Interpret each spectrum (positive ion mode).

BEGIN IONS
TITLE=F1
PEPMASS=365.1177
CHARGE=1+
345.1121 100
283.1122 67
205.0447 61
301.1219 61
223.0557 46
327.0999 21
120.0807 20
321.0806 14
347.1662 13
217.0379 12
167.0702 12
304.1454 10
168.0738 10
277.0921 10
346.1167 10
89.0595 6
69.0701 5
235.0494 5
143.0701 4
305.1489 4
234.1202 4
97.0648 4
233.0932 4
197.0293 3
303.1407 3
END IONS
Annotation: Mass differences fit HF to 345.1121. Low-mass fragments fit 120.0807 C8H10N+, 89.0595 C4H9O2+, 69.0701 C5H9+. No confident formula. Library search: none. Eluted at 1.6 min.

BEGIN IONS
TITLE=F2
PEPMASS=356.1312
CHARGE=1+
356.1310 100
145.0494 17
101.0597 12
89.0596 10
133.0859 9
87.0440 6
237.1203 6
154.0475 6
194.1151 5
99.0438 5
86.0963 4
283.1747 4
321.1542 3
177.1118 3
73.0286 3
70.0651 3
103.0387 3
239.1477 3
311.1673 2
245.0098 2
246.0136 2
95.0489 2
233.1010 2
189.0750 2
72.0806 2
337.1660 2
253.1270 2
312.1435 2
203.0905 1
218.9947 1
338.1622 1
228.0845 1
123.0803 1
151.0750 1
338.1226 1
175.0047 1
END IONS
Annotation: Formula candidates: C14H23NNaO8+ 0.53. If right, neutral C14H23NO8, [M+Na]+. Under C14H23NNaO8+: main product ions: 253.1270 C10H21O7+, 233.1010 C10H17O6+, 228.0845 C8H15NNaO5+, 203.0905 C9H15O5+, 194.1151 C9H17NNaO2+, 189.0750 C8H13O5+, 177.1118 C8H17O4+, 154.0475 C5H9NNaO3+, 151.0750 C9H11O2+, 145.0494 C6H9O4+, 133.0859 C6H13O3+, 123.0803 C8H11O+, 103.0387 C4H7O3+, 101.0597 C5H9O2+, 99.0438 C5H7O2+, 95.0489 C6H7O+, 89.0596 C4H9O2+, 87.0440 C4H7O2+, 86.0963 C5H12N+, 73.0286 C3H5O2+, 72.0806 C4H10N+, 70.0651 C4H8N+. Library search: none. Eluted at 2.6 min.

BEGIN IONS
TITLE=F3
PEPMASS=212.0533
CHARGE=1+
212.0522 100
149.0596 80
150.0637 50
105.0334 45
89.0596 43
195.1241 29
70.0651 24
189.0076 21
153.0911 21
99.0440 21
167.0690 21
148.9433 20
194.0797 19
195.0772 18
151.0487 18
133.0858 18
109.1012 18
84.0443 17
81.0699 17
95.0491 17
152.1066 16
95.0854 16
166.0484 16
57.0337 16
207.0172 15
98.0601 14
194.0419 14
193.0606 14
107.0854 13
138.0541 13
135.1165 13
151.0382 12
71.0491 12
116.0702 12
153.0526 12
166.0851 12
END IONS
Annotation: Ion formula probably C7H11NNaO5+. Another ion of the same compound would help confirm this. Eluted at 0.4 min.

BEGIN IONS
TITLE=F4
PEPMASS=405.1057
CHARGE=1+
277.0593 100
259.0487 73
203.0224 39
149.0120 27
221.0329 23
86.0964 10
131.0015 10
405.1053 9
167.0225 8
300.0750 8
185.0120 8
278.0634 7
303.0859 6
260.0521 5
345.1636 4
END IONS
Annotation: Mass differences fit C6H10O4 to 259.0487. Low-mass fragments fit 86.0964 C5H12N+. No confident formula. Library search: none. Eluted at 0.7 min.

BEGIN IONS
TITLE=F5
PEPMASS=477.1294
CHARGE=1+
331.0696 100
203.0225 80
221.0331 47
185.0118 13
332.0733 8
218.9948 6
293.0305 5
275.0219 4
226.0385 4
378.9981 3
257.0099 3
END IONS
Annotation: Likely metal adduct ion. Eluted at 0.7 min.

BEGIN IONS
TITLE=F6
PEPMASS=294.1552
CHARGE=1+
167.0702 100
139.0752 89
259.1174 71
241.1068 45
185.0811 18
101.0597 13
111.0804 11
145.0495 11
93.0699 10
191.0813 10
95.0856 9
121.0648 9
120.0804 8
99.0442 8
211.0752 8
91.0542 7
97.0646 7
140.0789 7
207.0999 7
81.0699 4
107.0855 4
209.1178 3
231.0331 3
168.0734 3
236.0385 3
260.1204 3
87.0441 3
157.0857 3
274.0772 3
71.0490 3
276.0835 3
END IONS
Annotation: Tentatively the lipid MG 9:2;O3 (C12H20O7, [M+NH4]+). Eluted at 2.0 min.
Annotated peaks: 81.0699 C6H9+; 91.0542 C7H7+; 93.0699 C7H9+; 95.0856 C7H11+; 97.0646 C6H9O+; 99.0442 C5H7O2+; 101.0597 C5H9O2+; 111.0804 C7H11O+; 121.0648 C8H9O+; 139.0752 C8H11O2+; 145.0495 C6H9O4+; 167.0702 C9H11O3+; 185.0811 C9H13O4+; 241.1068 C12H17O5+ (2 H2O + NH3 lost); 259.1174 C12H19O6+ (H2O + NH3 lost)

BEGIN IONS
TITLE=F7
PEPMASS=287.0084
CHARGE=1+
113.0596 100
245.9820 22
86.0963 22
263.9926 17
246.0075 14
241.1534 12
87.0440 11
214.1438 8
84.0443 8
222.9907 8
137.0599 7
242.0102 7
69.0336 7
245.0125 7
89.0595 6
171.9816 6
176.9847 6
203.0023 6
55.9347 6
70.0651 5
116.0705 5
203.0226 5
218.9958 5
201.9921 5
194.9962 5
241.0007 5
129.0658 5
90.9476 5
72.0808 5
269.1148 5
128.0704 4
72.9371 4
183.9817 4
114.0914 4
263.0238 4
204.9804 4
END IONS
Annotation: Likely iron adduct ion: FeC6H16N2O5Cl+. Eluted at 0.8 min.

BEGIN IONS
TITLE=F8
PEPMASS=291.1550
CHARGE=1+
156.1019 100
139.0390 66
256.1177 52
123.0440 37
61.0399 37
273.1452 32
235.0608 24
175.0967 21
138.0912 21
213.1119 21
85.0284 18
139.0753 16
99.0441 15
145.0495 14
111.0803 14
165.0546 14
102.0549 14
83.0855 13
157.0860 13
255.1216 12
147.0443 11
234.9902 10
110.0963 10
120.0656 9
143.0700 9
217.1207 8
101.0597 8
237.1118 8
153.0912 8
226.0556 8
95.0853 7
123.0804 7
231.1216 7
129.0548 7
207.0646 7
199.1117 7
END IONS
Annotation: Ion formula probably C12H23N2O6+. Eluted at 2.8 min.
Annotated peaks: 83.0855 C6H11+; 85.0284 C4H5O2+; 95.0853 C7H11+; 99.0441 C5H7O2+; 101.0597 C5H9O2+; 102.0549 C4H8NO2+; 110.0963 C7H12N+; 111.0803 C7H11O+; 120.0656 C4H10NO3+; 123.0440 C7H7O2+; 123.0804 C8H11O+; 129.0548 C6H9O3+; 138.0912 C8H12NO+; 139.0390 C7H7O3+; 139.0753 C8H11O2+; 143.0700 C7H11O3+; 145.0495 C6H9O4+; 147.0443 C9H7O2+; 153.0912 C9H13O2+; 156.1019 C8H14NO2+; 157.0860 C8H13O3+; 165.0546 C9H9O3+; 175.0967 C8H15O4+; 213.1119 C11H17O4+ (CH6N2O2 lost); 231.1216 C11H19O5+ (CH4N2O lost); 256.1177 C12H18NO5+ (H2O + NH3 lost); 273.1452 C12H21N2O5+ (H2O lost)

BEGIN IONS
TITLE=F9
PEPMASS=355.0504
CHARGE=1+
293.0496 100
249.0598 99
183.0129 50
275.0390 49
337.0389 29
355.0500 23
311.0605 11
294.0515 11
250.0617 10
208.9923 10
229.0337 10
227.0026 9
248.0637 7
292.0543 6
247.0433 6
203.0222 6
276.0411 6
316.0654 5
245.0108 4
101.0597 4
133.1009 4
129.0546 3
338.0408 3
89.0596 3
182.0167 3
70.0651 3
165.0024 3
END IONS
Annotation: Mass differences fit H2O to 337.0389, CO2 to 311.0605. No confident formula. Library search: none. Eluted at 0.8 min.

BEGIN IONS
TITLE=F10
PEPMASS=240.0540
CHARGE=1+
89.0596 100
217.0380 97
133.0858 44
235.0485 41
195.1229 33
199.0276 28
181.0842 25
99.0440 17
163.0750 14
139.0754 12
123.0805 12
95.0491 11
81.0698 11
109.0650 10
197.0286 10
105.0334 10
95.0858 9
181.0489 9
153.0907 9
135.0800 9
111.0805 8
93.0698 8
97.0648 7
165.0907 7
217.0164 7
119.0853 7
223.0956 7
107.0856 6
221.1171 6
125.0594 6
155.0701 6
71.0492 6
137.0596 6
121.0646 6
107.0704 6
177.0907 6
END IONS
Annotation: Low-mass fragments fit 133.0858 C6H13O3+, 125.0594 C7H9O2+, 123.0805 C8H11O+, 121.0646 C8H9O+, 111.0805 C7H11O+, 109.0650 C7H9O+, 107.0856 C8H11+, 107.0704 C4H11O3+, 99.0440 C5H7O2+, 97.0648 C6H9O+, 95.0858 C7H11+, 95.0491 C6H7O+, 93.0698 C7H9+, 89.0596 C4H9O2+, 81.0698 C6H9+, 71.0492 C4H7O+. No confident formula. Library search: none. Eluted at 1.5 min.

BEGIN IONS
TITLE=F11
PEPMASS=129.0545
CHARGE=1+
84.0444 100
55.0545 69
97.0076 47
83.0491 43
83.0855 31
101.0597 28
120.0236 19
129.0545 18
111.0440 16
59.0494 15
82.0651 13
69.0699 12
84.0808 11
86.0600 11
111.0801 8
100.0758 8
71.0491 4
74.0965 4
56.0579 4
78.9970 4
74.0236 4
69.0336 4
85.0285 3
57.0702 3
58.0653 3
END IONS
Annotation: Mass differences fit H2O to 111.0440, CO to 101.0597, CH2O2 to 83.0491, C2H2O3 to 55.0545. Low-mass fragments fit 111.0440 C6H7O2+, 101.0597 C5H9O2+, 84.0444 C4H6NO+, 83.0491 C5H7O+, 69.0699 C5H9+, 59.0494 C3H7O+, 55.0545 C4H7+. No confident formula. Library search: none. Eluted at 2.7 min.

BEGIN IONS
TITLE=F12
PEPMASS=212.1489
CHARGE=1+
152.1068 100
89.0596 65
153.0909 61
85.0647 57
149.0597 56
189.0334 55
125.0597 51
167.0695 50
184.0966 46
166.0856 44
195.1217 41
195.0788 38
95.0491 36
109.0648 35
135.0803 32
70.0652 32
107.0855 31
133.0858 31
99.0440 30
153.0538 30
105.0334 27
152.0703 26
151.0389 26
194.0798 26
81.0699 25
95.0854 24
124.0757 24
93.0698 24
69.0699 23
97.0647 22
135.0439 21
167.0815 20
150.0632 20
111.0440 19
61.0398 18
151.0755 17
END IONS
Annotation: Ion formula probably C8H22NO5+. Some main peaks are unassigned, so the spectrum may be mixed. Eluted at 0.7 min.

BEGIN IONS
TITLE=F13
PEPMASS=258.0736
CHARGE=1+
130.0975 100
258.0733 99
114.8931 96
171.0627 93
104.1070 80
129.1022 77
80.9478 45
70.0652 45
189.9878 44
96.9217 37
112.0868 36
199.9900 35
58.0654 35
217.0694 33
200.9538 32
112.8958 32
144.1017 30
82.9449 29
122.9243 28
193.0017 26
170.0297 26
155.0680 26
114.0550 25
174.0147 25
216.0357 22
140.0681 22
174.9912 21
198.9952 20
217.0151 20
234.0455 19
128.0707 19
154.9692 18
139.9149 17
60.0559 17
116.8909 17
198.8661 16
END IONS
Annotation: Low-mass fragments fit 144.1017 C7H14NO2+, 130.0975 C5H12N3O+, 129.1022 C6H13N2O+, 128.0707 C6H10NO2+, 114.0550 C5H8NO2+, 112.0868 C5H10N3+, 104.1070 C5H14NO+, 70.0652 C4H8N+, 58.0654 C3H8N+. No confident formula. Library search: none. Eluted at 0.3 min.

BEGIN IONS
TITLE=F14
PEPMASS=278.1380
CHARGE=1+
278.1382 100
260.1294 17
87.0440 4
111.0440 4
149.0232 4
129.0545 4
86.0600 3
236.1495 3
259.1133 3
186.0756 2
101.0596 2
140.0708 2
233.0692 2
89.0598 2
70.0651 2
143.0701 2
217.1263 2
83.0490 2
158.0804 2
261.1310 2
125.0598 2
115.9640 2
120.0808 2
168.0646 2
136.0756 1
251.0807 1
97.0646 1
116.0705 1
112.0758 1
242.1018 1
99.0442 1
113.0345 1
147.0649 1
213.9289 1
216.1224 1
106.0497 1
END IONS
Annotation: Ion formula probably C15H20NO4+. This scan alone may not settle the call. Eluted at 0.6 min.
Annotated peaks: 70.0651 C4H8N+; 83.0490 C5H7O+; 86.0600 C4H8NO+; 87.0440 C4H7O2+; 97.0646 C6H9O+; 99.0442 C5H7O2+; 101.0596 C5H9O2+; 106.0497 C3H8NO3+; 111.0440 C6H7O2+; 112.0758 C6H10NO+; 116.0705 C5H10NO2+; 120.0808 C8H10N+; 125.0598 C7H9O2+; 129.0545 C6H9O3+; 136.0756 C8H10NO+; 140.0708 C7H10NO2+; 143.0701 C7H11O3+; 147.0649 C6H11O4+; 149.0232 C8H5O3+; 158.0804 C7H12NO3+; 168.0646 C8H10NO3+; 186.0756 C8H12NO4+ (C7H8 lost); 278.1382 C15H20NO4+ (precursor)

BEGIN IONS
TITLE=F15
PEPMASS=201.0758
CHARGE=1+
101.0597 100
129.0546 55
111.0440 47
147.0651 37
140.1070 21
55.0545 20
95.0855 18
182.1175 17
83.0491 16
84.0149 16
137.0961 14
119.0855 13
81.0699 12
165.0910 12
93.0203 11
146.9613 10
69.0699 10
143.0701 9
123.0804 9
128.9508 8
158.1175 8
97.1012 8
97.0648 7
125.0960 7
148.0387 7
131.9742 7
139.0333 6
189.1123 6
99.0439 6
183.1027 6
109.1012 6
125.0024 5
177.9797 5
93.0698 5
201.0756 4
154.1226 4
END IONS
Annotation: Ion formula probably C9H13O5+. Eluted at 2.7 min.
Annotated peaks: 55.0545 C4H7+; 69.0699 C5H9+; 81.0699 C6H9+; 83.0491 C5H7O+; 93.0698 C7H9+; 95.0855 C7H11+; 97.0648 C6H9O+; 99.0439 C5H7O2+; 101.0597 C5H9O2+; 111.0440 C6H7O2+ (C3H6O3 lost); 123.0804 C8H11O+ (CH2O4 lost); 129.0546 C6H9O3+ (C3H4O2 lost); 143.0701 C7H11O3+ (C2H2O2 lost); 147.0651 C6H11O4+ (C3H2O lost); 201.0756 C9H13O5+ (precursor)

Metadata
Source given for the study: built environment
MS platform: Q Exactive
Preparation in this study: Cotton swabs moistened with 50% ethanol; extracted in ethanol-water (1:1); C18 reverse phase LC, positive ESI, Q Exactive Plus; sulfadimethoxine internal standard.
This injection: extract: 50% ethanol; material: metal surface swab; surface location: stair_handrail; method: C18 positive ESI Q Exactive Plus; setting: research building
Title: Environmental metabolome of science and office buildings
Tags: built environment
Repository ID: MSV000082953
